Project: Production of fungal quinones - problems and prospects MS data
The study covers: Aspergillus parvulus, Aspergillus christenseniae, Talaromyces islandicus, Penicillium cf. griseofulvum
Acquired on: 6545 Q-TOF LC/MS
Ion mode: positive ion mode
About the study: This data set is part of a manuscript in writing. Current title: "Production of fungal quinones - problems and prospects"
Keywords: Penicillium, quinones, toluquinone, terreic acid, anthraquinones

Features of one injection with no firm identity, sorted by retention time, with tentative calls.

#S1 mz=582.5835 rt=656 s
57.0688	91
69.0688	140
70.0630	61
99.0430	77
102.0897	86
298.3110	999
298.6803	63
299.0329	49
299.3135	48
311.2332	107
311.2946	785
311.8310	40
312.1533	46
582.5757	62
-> The ion is C37H76NO3+. This scan alone may not settle the call.
Peaks: m/z 57.0688 C4H9+ | m/z 69.0688 C5H9+ | m/z 99.0430 C5H7O2+ | m/z 298.3110 C19H40NO+ | m/z 311.2946 C20H39O2+ | m/z 582.5757 C37H76NO3+ (precursor)

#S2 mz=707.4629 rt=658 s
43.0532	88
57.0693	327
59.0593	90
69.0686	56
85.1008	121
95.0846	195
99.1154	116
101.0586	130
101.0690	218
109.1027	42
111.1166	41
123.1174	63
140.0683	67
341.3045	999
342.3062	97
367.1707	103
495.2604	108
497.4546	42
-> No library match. Formula: undetermined. Low-mass fragments fit 123.1174 C9H15+, 99.1154 C7H15+, 95.0846 C7H11+, 85.1008 C6H13+, 69.0686 C5H9+, 59.0593 C2H7N2+, 57.0693 C4H9+, 43.0532 C3H7+.

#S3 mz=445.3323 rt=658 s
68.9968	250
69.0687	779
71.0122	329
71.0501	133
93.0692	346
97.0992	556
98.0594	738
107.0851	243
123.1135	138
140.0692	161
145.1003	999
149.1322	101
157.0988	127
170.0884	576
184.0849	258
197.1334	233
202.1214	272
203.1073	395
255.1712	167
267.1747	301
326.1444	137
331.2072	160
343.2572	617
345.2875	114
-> Tentative composition C28H45O4+.

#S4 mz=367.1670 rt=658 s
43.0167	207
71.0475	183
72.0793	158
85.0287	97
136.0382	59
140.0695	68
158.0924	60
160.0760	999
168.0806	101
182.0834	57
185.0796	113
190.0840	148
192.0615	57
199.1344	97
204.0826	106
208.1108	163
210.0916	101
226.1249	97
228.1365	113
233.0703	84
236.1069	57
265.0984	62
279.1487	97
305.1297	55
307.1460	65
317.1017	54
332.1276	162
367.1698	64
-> Ion C21H23N2O4+, likely [M+H]+ of C21H22N2O4; structure open.
Candidates for C21H22N2O4 [M+H]+, with the chance of each: Speradine a, CC(=O)C1=C(O)C2C3C4C(=O)N(C)c5cccc(c54)CC3C(C)(C)N2C1=O, p=0.40 | something else, p=0.60
Peaks: m/z 43.0167 C2H3O+ | m/z 85.0287 C4H5O2+ | m/z 136.0382 C7H6NO2+ | m/z 140.0695 C7H10NO2+ | m/z 160.0760 C10H10NO+ | m/z 168.0806 C12H10N+ | m/z 185.0796 C9H13O4+ | m/z 208.1108 C15H14N+ | m/z 210.0916 C14H12NO+ | m/z 228.1365 C15H18NO+ | m/z 233.0703 C15H9N2O+ | m/z 236.1069 C16H14NO+ | m/z 279.1487 C18H19N2O+ | m/z 332.1276 C21H18NO3+

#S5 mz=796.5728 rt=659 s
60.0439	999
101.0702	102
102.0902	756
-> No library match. Formula: undetermined. Low-mass fragments fit 101.0702 C4H9N2O+, 60.0439 C2H6NO+.

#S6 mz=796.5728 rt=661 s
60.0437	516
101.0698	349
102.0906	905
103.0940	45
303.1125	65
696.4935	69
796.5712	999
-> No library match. Formula: undetermined. Low-mass fragments fit 101.0698 C4H9N2O+, 60.0437 C2H6NO+.

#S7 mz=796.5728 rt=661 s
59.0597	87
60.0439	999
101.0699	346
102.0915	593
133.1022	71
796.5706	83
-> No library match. Formula: undetermined. Low-mass fragments fit 102.0915 C5H12NO+, 101.0699 C4H9N2O+, 60.0439 C2H6NO+, 59.0597 C2H7N2+.

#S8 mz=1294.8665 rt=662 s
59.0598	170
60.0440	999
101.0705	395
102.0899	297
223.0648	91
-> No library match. Formula: undetermined. Low-mass fragments fit 101.0705 C4H9N2O+, 60.0440 C2H6NO+, 59.0598 C2H7N2+.
